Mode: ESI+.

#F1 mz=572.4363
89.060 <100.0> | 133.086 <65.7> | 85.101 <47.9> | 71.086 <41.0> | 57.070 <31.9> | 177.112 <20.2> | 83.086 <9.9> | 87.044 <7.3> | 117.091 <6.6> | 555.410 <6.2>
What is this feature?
[M+NH4]+ of C28H58O10; a weak lead is CCCCCCCCCCOCCOCCOCCOCCOCCOCCOCCOCCOCCO or something close to it. Confidence 0.54. Observed at 355 s.
Assigned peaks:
  57.070 C4H9+
  71.086 C5H11+
  83.086 C6H11+
  85.101 C6H13+
  87.044 C4H7O2+
  89.060 C4H9O2+
  117.091 C6H13O2+
  133.086 C6H13O3+
  177.112 C8H17O4+
  555.410 C28H59O10+ loss of NH3
Candidates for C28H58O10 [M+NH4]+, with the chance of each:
  CCCCCCCCCCOCCOCCOCCOCCOCCOCCOCCOCCOCCO (54%)
  CC(C)CCCCCCCOCCOCCOCCOCCOCCOCCOCCOCCOCCO (4%)
  none of these (42%)

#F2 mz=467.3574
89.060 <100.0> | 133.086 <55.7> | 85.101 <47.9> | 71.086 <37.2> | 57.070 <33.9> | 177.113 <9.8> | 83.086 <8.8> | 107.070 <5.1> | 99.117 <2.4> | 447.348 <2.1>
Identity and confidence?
[M+H]+ of C24H50O8; a weak lead is CCCCCCCCCCOCCOCCOCCOCCOCCOCCOCCO or something close to it. Confidence 0.56. Observed at 355 s.
Assigned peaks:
  57.070 C4H9+
  71.086 C5H11+
  83.086 C6H11+
  85.101 C6H13+
  89.060 C4H9O2+
  107.070 C4H11O3+
  133.086 C6H13O3+
  177.113 C8H17O4+
Candidates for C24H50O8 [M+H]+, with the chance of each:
  CCCCCCCCCCOCCOCCOCCOCCOCCOCCOCCO (56%)
  none of these (44%)

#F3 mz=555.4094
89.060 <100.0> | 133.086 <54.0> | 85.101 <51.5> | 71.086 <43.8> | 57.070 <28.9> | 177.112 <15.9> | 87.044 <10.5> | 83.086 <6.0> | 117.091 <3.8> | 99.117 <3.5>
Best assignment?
[M+H]+ of C28H58O10; a weak lead is CCCCCCCCCCOCCOCCOCCOCCOCCOCCOCCOCCOCCO or something close to it. Confidence 0.53. Observed at 355 s.
Assigned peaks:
  57.070 C4H9+
  71.086 C5H11+
  83.086 C6H11+
  85.101 C6H13+
  87.044 C4H7O2+
  89.060 C4H9O2+
  133.086 C6H13O3+
  177.112 C8H17O4+
Candidates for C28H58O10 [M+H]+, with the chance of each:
  CCCCCCCCCCOCCOCCOCCOCCOCCOCCOCCOCCOCCO (53%)
  CC(C)CCCCCCCOCCOCCOCCOCCOCCOCCOCCOCCOCCO (6%)
  none of these (41%)

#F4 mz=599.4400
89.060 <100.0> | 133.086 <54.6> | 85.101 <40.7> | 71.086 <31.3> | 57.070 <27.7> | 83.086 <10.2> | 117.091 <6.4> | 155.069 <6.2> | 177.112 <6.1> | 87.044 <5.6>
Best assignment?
Likely formula C30H62O11 ([M+H]+, ion C30H63O11+). This scan alone may not settle the call. Confidence 0.71. Observed at 356 s.
Assigned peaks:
  57.070 C4H9+
  71.086 C5H11+
  83.086 C6H11+
  85.101 C6H13+
  87.044 C4H7O2+
  89.060 C4H9O2+
  117.091 C6H13O2+
  133.086 C6H13O3+
  155.069 C8H11O3+
  177.112 C8H17O4+
Candidates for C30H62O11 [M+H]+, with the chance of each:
  CCCCCCCCCCOCCOCCOCCOCCOCCOCCOCCOCCOCCOCCO (37%)
  none of these (63%)

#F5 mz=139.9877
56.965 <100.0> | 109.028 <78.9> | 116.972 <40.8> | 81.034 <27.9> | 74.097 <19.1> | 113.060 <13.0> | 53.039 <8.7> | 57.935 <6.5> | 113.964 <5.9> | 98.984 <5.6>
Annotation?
Reads as inorganic or metal-containing ion. This scan alone may not settle the call. Confidence 0.78. Observed at 360 s.

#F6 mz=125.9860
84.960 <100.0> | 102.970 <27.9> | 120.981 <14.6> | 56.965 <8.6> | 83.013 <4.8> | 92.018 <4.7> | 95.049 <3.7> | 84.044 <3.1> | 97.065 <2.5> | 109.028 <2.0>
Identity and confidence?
Probably not a sample metabolite as such: calcium adduct ion, CaC3H4NO2+. Confidence 0.65. Observed at 361 s.

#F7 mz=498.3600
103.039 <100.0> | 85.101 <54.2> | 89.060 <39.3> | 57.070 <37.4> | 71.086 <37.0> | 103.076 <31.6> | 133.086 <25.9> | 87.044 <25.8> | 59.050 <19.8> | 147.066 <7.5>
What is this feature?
[M+NH4]+ of C24H48O9; a weak lead is CCCCCCCCCCOCCOCCOCCOCCOCCOCCOCC(=O)O or something close to it. Confidence 0.59. Observed at 362 s.
Assigned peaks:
  57.070 C4H9+
  59.050 C3H7O+
  71.086 C5H11+
  85.101 C6H13+
  87.044 C4H7O2+
  89.060 C4H9O2+
  103.039 C4H7O3+
  103.076 C5H11O2+
  133.086 C6H13O3+
  147.066 C6H11O4+
Candidates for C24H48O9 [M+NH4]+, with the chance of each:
  CCCCCCCCCCOCCOCCOCCOCCOCCOCCOCC(=O)O (59%)
  none of these (41%)

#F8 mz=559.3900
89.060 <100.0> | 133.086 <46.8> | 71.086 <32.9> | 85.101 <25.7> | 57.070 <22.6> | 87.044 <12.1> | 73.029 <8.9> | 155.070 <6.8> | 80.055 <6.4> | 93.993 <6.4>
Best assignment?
By mass alone: 133.086 C6H13O3+, 89.060 C4H9O2+, 87.044 C4H7O2+, 85.101 C6H13+, 73.029 C3H5O2+, 71.086 C5H11+, 57.070 C4H9+. Commonly read as 133.086 (polyethylene glycol unit), 89.060 (polyethylene glycol unit), though other structures fit. Observed at 363 s.

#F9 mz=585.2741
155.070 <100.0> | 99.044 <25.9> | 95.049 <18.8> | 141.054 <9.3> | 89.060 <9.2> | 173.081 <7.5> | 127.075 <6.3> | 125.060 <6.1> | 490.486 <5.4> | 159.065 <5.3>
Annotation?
Likely formula C25H44O15 ([M+H]+, ion C25H45O15+). Confidence 0.75. Observed at 365 s.
Assigned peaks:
  89.060 C4H9O2+
  95.049 C6H7O+
  99.044 C5H7O2+
  125.060 C7H9O2+
  127.075 C7H11O2+
  141.054 C7H9O3+
  155.070 C8H11O3+
  159.065 C7H11O4+
  173.081 C8H13O4+

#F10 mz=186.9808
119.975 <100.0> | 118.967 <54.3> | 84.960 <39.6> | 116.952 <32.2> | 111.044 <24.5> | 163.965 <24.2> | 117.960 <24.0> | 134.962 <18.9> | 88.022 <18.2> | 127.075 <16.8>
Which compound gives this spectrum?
Reads as inorganic or metal-containing ion. Confidence 0.80. Observed at 366 s.

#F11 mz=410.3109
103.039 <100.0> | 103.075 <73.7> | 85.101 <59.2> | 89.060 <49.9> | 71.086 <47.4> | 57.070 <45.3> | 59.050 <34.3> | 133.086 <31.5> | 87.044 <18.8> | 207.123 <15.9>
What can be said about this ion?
[M+NH4]+ of C20H40O7; a weak lead is 2-[2-[2-[2-(2-decoxyethoxy)ethoxy]ethoxy]ethoxy]acetic acid, CCCCCCCCCCOCCOCCOCCOCCOCC(=O)O or something close to it. Confidence 0.58. Observed at 367 s.
Assigned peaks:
  57.070 C4H9+
  59.050 C3H7O+
  71.086 C5H11+
  85.101 C6H13+
  87.044 C4H7O2+
  89.060 C4H9O2+
  103.039 C4H7O3+
  103.075 C5H11O2+
  133.086 C6H13O3+
  207.123 C9H19O5+
Candidates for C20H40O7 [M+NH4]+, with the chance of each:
  2-[2-[2-[2-(2-decoxyethoxy)ethoxy]ethoxy]ethoxy]acetic acid, CCCCCCCCCCOCCOCCOCCOCCOCC(=O)O (58%)
  none of these (42%)

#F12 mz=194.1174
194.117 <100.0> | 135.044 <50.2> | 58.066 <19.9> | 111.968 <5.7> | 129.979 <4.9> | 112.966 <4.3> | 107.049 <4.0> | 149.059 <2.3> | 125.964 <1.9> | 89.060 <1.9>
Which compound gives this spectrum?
Likely formula C11H15NO2 ([M+H]+, ion C11H16NO2+). This scan alone may not settle the call. Confidence 0.81. Observed at 368 s.
Assigned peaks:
  58.066 C3H8N+
  107.049 C7H7O+ loss of C4H9NO
  135.044 C8H7O2+ loss of C3H9N
  149.059 C9H9O2+ loss of C2H7N
  194.117 precursor
Candidates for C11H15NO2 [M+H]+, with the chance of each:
  Butyl 4-aminobenzoate, CCCCOC(=O)c1ccc(N)cc1 (29%)
  pentyl pyridine-4-carboxylate, CCCCCOC(=O)c1ccncc1 (4%)
  none of these (67%)

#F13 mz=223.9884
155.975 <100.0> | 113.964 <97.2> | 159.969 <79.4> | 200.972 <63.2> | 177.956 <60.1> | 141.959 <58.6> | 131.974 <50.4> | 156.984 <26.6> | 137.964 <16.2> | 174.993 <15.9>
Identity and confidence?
Reads as inorganic or metal-containing ion. Confidence 0.80. Observed at 368 s.

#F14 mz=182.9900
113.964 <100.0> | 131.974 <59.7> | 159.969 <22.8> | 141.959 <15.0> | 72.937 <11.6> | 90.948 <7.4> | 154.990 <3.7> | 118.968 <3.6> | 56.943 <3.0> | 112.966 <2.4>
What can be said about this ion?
Reads as inorganic or metal-containing ion. Confidence 0.80. Observed at 369 s.

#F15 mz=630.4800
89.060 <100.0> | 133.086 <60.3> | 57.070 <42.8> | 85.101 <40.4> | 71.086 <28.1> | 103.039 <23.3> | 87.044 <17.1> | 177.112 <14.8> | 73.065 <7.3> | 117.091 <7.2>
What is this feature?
[M+NH4]+ of C31H64O11; a weak lead is CCCCCCCCCCCOCCOCCOCCOCCOCCOCCOCCOCCOCCOCCO or something close to it. Confidence 0.59. Observed at 369 s.
Assigned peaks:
  57.070 C4H9+
  71.086 C5H11+
  73.065 C4H9O+
  85.101 C6H13+
  87.044 C4H7O2+
  89.060 C4H9O2+
  103.039 C4H7O3+
  117.091 C6H13O2+
  133.086 C6H13O3+
  177.112 C8H17O4+
Candidates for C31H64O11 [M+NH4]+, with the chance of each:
  CCCCCCCCCCCOCCOCCOCCOCCOCCOCCOCCOCCOCCOCCO (59%)
  none of these (41%)

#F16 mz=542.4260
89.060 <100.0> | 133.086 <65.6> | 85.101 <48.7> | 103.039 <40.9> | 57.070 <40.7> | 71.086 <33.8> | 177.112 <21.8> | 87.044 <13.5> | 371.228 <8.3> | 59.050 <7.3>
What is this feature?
[M+NH4]+ of C27H56O9; a weak lead is CCCCCCCCCCCOCCOCCOCCOCCOCCOCCOCCOCCO or something close to it. Confidence 0.59. Observed at 370 s.
Assigned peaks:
  57.070 C4H9+
  59.050 C3H7O+
  71.086 C5H11+
  85.101 C6H13+
  87.044 C4H7O2+
  89.060 C4H9O2+
  103.039 C4H7O3+
  133.086 C6H13O3+
  177.112 C8H17O4+
  371.228 C16H35O9+
Candidates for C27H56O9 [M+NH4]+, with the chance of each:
  CCCCCCCCCCCOCCOCCOCCOCCOCCOCCOCCOCCO (59%)
  none of these (41%)

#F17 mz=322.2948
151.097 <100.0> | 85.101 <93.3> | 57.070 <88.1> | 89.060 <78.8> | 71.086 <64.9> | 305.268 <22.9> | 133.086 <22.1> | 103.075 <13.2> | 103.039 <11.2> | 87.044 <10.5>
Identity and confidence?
[M+NH4]+ of C17H36O4; probably 2-[2-(2-undecoxyethoxy)ethoxy]ethanol, CCCCCCCCCCCOCCOCCOCCO or a near isomer. Likely class: Organooxygen compounds. Confidence 0.72. Observed at 370 s.
Assigned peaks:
  57.070 C4H9+
  71.086 C5H11+
  85.101 C6H13+
  87.044 C4H7O2+
  103.039 C4H7O3+
  103.075 C5H11O2+
  151.097 C6H15O4+
  305.268 C17H37O4+ loss of NH3
Candidates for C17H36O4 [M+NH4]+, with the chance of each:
  2-[2-(2-undecoxyethoxy)ethoxy]ethanol, CCCCCCCCCCCOCCOCCOCCO (72%)
  none of these (28%)

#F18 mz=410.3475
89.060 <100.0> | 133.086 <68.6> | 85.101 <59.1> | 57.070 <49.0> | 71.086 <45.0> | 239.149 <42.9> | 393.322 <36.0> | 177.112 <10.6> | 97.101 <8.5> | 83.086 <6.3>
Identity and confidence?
[M+NH4]+ of C21H44O6; a weak lead is 2-[2-[2-[2-(2-undecoxyethoxy)ethoxy]ethoxy]ethoxy]ethanol, CCCCCCCCCCCOCCOCCOCCOCCOCCO or something close to it. Likely class: Organooxygen compounds. Confidence 0.57. Observed at 371 s.
Assigned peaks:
  57.070 C4H9+
  71.086 C5H11+
  83.086 C6H11+
  85.101 C6H13+
  97.101 C7H13+
  239.149 C10H23O6+
  393.322 C21H45O6+ loss of NH3
Candidates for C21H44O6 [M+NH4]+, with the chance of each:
  2-[2-[2-[2-(2-undecoxyethoxy)ethoxy]ethoxy]ethoxy]ethanol, CCCCCCCCCCCOCCOCCOCCOCCOCCO (57%)
  CC(C)CCCCCCCCOCCOCCOCCOCCOCCO (6%)
  CCCCCCCC(C)CCOCCOCCOCCOCCOCCO (5%)
  CCC(C)CCCCCCCOCCOCCOCCOCCOCCO (5%)
  none of these (27%)

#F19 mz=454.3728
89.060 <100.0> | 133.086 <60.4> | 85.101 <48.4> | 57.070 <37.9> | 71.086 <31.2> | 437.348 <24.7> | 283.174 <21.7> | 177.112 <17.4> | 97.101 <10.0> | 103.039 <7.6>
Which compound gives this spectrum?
[M+NH4]+ of C23H48O7; a weak lead is CCCCCCCCCCCOCCOCCOCCOCCOCCOCCO or something close to it. Confidence 0.67. Observed at 371 s.
Assigned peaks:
  57.070 C4H9+
  71.086 C5H11+
  85.101 C6H13+
  89.060 C4H9O2+
  97.101 C7H13+
  103.039 C4H7O3+
  133.086 C6H13O3+
  177.112 C8H17O4+
  283.174 C12H27O7+
  437.348 C23H49O7+ loss of NH3
Candidates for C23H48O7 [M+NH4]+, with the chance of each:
  CCCCCCCCCCCOCCOCCOCCOCCOCCOCCO (67%)
  none of these (33%)

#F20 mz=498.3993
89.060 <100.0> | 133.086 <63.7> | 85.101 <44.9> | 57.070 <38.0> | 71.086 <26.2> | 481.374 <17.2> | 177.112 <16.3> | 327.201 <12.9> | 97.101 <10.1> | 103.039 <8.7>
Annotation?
[M+NH4]+ of C25H52O8; a weak lead is CCCCCCCCCCCOCCOCCOCCOCCOCCOCCOCCO or something close to it. Confidence 0.52. Observed at 372 s.
Assigned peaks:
  57.070 C4H9+
  71.086 C5H11+
  85.101 C6H13+
  89.060 C4H9O2+
  97.101 C7H13+
  103.039 C4H7O3+
  133.086 C6H13O3+
  177.112 C8H17O4+
  327.201 C14H31O8+
  481.374 C25H53O8+ loss of NH3
Candidates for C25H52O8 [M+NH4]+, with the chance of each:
  CCCCCCCCCCOCC(C)OCCOCCOCCOCCOCCOCCO (30%)
  CCCCCCCCCCCOCCOCCOCCOCCOCCOCCOCCO (12%)
  none of these (58%)

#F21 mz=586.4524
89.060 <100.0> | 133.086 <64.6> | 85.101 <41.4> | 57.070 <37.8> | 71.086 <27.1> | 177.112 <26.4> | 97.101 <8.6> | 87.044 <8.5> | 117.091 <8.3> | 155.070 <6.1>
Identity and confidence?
[M+NH4]+ of C29H60O10; a weak lead is CCCCCCCCCCCOCCOCCOCCOCCOCCOCCOCCOCCOCCO or something close to it. Confidence 0.62. Observed at 372 s.
Assigned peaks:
  57.070 C4H9+
  71.086 C5H11+
  85.101 C6H13+
  87.044 C4H7O2+
  89.060 C4H9O2+
  97.101 C7H13+
  117.091 C6H13O2+
  133.086 C6H13O3+
  155.070 C8H11O3+
  177.112 C8H17O4+
Candidates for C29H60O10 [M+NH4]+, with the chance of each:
  CCCCCCCCCCCOCCOCCOCCOCCOCCOCCOCCOCCOCCO (62%)
  none of these (38%)

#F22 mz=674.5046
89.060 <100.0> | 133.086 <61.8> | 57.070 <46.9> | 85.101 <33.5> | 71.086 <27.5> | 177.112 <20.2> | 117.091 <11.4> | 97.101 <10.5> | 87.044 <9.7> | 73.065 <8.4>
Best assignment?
[M+NH4]+ of C33H68O12; a weak lead is CCCCCCCCCCCOCCOCCOCCOCCOCCOCCOCCOCCOCCOCCOCCO or something close to it. Confidence 0.66. Observed at 373 s.
Assigned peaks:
  57.070 C4H9+
  71.086 C5H11+
  73.065 C4H9O+
  85.101 C6H13+
  87.044 C4H7O2+
  89.060 C4H9O2+
  97.101 C7H13+
  117.091 C6H13O2+
  133.086 C6H13O3+
  177.112 C8H17O4+
Candidates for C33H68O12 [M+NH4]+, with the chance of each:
  CCCCCCCCCCCOCCOCCOCCOCCOCCOCCOCCOCCOCCOCCOCCO (66%)
  none of these (34%)

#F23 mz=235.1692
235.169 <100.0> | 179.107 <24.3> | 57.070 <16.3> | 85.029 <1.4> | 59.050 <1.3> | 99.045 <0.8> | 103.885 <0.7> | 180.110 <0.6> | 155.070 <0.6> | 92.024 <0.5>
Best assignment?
[M+H]+ of C15H22O2; best candidate, uncertain: 3,5-Ditert-butyl-4-hydroxybenzaldehyde, CC(C)(C)c1cc(C=O)cc(C(C)(C)C)c1O. Confidence 0.69. Observed at 373 s.
Assigned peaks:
  57.070 C4H9+
  59.050 C3H7O+
  85.029 C4H5O2+
  179.107 C11H15O2+ loss of C4H8
  235.169 precursor
Candidates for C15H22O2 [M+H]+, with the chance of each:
  3,5-Ditert-butyl-4-hydroxybenzaldehyde, CC(C)(C)c1cc(C=O)cc(C(C)(C)C)c1O (69%)
  3,5-Di-tert-butylsalicylaldehyde, CC(C)(C)c1cc(C=O)c(O)c(C(C)(C)C)c1 (19%)
  3,5-Di-tert-butylbenzoic acid, CC(C)(C)c1cc(C(=O)O)cc(C(C)(C)C)c1 (3%)
  none of these (9%)

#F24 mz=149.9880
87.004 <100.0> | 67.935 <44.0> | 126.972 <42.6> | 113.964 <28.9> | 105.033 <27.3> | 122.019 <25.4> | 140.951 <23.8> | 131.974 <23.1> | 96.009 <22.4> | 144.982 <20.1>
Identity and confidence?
Not annotated. Observed at 373 s.

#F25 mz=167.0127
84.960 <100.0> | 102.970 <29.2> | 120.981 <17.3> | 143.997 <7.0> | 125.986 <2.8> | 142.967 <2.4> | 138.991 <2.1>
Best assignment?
Reads as inorganic or metal-containing ion. Confidence 0.80. Observed at 374 s.

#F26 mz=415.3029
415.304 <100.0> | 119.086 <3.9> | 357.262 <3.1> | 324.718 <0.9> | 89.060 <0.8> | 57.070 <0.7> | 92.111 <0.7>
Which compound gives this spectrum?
Best ion formula, uncertain: C21H44NaO6+. Confidence 0.51. Observed at 374 s.
Assigned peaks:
  57.070 C4H9+
  119.086 C9H11+
  415.304 precursor
Candidates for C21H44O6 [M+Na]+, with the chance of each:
  CCCCC(CC)C(OCCOCCOCC)OCCOCCOCCC (11%)
  none of these (89%)

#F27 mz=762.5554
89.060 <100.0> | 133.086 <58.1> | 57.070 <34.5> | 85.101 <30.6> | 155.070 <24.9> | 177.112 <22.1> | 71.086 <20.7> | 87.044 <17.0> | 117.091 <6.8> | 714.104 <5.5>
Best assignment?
Likely formula C37H76O14 ([M+NH4]+, ion C37H80NO14+). Likely class: Organooxygen compounds. Confidence 0.85. Observed at 374 s.
Assigned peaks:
  57.070 C4H9+
  71.086 C5H11+
  85.101 C6H13+
  87.044 C4H7O2+
  89.060 C4H9O2+
  117.091 C6H13O2+
  133.086 C6H13O3+
  155.070 C8H11O3+
  177.112 C8H17O4+
Candidates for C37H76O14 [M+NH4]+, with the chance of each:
  CCCCCCCCCCCOCCOCCOCCOCCOCCOCCOCCOCCOCCOCCOCCOCCOCCO (48%)
  none of these (52%)

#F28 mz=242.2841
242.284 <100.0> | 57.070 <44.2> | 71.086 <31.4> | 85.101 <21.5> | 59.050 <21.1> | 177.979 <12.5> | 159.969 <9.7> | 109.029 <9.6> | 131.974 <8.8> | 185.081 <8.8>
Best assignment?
Composition C16H36N+; not identified further. This scan alone may not settle the call. Confidence 0.96. Observed at 375 s.
Assigned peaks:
  57.070 C4H9+
  71.086 C5H11+
  85.101 C6H13+
  242.284 precursor

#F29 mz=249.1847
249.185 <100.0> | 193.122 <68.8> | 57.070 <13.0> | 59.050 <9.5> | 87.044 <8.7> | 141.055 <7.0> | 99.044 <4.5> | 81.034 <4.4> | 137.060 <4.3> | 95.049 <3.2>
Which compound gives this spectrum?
[M+H]+ of C16H24O2; a weak lead is 3',5'-Bis(tert-butyl)-4'-hydroxyacetophenone, CC(=O)c1cc(C(C)(C)C)c(O)c(C(C)(C)C)c1 or something close to it. Confidence 0.54. Observed at 375 s.
Assigned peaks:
  57.070 C4H9+
  59.050 C3H7O+
  81.034 C5H5O+
  87.044 C4H7O2+
  95.049 C6H7O+
  99.044 C5H7O2+
  137.060 C8H9O2+
  193.122 C12H17O2+ loss of C4H8
  249.185 precursor
Candidates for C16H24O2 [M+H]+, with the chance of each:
  3',5'-Bis(tert-butyl)-4'-hydroxyacetophenone, CC(=O)c1cc(C(C)(C)C)c(O)c(C(C)(C)C)c1 (42%)
  none of these (58%)

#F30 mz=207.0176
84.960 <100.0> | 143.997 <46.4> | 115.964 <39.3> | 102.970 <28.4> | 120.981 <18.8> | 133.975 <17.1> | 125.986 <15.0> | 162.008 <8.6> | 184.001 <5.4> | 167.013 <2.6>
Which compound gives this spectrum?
Reads as inorganic or metal-containing ion. Confidence 0.80. Observed at 375 s.

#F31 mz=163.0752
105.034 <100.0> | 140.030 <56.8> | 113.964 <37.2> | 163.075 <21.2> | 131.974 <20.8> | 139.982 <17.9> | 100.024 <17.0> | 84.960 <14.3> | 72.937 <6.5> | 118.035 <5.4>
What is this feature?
Composition C10H11O2+; not identified further. Observed at 375 s.

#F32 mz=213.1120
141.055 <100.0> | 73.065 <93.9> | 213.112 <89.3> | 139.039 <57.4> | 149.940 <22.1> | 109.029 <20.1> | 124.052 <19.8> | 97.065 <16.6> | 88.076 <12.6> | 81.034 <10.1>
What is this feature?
Likely formula C11H16O4 ([M+H]+, ion C11H17O4+). Confidence 0.85. Observed at 376 s.
Assigned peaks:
  73.065 C4H9O+
  81.034 C5H5O+
  97.065 C6H9O+
  109.029 C6H5O2+
  124.052 C7H8O2+•
  139.039 C7H7O3+ loss of C4H10O
  141.055 C7H9O3+ loss of C4H8O
  213.112 precursor

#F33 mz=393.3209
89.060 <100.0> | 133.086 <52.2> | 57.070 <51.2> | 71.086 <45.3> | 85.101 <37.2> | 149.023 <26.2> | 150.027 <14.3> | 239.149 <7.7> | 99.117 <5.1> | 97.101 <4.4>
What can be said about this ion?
[M+H]+ of C21H44O6; a weak lead is 2-[2-[2-[2-(2-undecoxyethoxy)ethoxy]ethoxy]ethoxy]ethanol, CCCCCCCCCCCOCCOCCOCCOCCOCCO or something close to it. Likely class: Organooxygen compounds. Confidence 0.70. Observed at 377 s.
Assigned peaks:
  57.070 C4H9+
  71.086 C5H11+
  85.101 C6H13+
  97.101 C7H13+
  99.117 C7H15+
  239.149 C10H23O6+
Candidates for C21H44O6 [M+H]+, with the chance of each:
  2-[2-[2-[2-(2-undecoxyethoxy)ethoxy]ethoxy]ethoxy]ethanol, CCCCCCCCCCCOCCOCCOCCOCCOCCO (70%)
  none of these (30%)

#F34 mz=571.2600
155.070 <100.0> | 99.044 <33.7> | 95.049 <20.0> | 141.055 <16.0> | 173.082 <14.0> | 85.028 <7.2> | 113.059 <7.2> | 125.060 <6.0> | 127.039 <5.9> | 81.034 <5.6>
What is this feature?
Likely formula C24H42O15 ([M+H]+, ion C24H43O15+). Confidence 0.74. Observed at 377 s.
Assigned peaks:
  81.034 C5H5O+
  85.028 C4H5O2+
  95.049 C6H7O+
  99.044 C5H7O2+
  113.059 C6H9O2+
  125.060 C7H9O2+
  127.039 C6H7O3+
  141.055 C7H9O3+
  155.070 C8H11O3+
  173.082 C8H13O4+
Candidates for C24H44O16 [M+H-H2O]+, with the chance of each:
  COCC1OC(OC2C(COC)OC(OC3C(COC)OC(O)C(OC)C3O)C(OC)C2O)C(OC)C(O)C1O (14%)
  COCC1OC(OC2C(COC)OC(OC3C(COC)OC(O)C(O)C3OC)C(O)C2OC)C(O)C(OC)C1O (6%)
  COC1C(O)OC(CO)C(OC2OC(CO)C(OC3OC(CO)C(O)C(OC)C3OC)C(OC)C2OC)C1OC (4%)
  none of these (76%)

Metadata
Organism: Homo sapiens
Mass spectrometer: Q Exactive
Preparation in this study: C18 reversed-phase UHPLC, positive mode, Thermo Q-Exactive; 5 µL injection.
Time: 19:00
Method: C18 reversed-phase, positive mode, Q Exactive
Study: SEED - - part 1 Jan 2018
